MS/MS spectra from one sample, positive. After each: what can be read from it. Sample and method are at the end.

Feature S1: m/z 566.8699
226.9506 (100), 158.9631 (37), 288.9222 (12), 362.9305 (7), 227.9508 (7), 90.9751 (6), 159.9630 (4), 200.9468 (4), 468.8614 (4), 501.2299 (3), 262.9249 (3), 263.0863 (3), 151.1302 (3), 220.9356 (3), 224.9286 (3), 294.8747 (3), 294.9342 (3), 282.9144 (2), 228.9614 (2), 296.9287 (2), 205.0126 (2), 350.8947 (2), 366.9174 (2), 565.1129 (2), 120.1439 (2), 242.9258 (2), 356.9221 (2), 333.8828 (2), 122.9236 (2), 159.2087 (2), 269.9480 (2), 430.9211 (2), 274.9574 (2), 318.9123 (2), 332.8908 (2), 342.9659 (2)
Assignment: Reads as inorganic or metal-containing ion. Estimated probability 0.80. Retention 13.2 min.

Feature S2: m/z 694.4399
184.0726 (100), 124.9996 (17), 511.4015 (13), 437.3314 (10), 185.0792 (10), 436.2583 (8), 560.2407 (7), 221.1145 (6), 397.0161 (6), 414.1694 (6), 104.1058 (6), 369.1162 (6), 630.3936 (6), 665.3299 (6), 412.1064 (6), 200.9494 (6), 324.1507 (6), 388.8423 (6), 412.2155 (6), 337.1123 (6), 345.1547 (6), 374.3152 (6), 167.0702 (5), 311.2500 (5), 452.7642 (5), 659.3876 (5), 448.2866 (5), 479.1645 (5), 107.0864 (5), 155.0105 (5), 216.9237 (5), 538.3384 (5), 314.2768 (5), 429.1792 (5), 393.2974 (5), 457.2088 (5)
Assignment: Fragment formulas: 184.0726 C5H15NO4P+, 124.9996 C2H6O4P+. Tentatively the lipid PC 30:6 (C38H64NO8P, [M+H]+). Estimated probability 0.62. Retention 7.4 min.

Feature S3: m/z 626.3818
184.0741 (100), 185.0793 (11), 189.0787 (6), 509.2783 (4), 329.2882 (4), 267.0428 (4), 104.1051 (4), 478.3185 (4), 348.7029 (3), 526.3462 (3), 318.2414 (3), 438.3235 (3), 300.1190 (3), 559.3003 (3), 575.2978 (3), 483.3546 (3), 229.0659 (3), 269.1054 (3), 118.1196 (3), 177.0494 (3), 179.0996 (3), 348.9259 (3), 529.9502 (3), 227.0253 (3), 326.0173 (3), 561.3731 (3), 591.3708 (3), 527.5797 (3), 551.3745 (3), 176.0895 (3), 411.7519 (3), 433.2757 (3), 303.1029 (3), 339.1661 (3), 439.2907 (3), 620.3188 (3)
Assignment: Best ion formula, uncertain: C33H57NO8P+. Estimated probability 0.60. Retention 6.4 min.

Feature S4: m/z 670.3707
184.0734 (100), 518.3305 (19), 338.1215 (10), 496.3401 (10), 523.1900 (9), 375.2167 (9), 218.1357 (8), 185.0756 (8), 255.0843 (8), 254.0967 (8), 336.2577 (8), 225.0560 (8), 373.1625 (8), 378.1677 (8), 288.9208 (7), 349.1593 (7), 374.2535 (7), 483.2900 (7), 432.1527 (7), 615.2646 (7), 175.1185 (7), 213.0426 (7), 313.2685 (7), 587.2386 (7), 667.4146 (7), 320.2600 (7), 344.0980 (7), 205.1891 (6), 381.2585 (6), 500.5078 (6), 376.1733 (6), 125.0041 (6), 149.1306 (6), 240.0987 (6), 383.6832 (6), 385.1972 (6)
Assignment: Best ion formula, uncertain: C34H57NO10P+. Estimated probability 0.51. Retention 6.1 min.

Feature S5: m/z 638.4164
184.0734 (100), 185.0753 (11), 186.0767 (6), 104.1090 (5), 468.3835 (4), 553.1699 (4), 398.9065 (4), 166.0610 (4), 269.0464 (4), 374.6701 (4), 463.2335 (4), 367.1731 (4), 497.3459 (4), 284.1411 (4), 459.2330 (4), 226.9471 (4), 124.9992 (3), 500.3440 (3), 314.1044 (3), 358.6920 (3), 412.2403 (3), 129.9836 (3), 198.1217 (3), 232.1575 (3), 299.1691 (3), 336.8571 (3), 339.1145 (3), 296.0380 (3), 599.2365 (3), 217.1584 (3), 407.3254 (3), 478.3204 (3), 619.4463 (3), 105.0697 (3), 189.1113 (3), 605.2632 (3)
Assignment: Best ion formula, uncertain: C35H61NO7P+. Retention 7.2 min.

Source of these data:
Species: Acropora yongei
MS platform: maXis
This injection: method: C18 UPLC, positive ESI, maXis Q-TOF; material: coral tissue extract; extract: 70% methanol
Data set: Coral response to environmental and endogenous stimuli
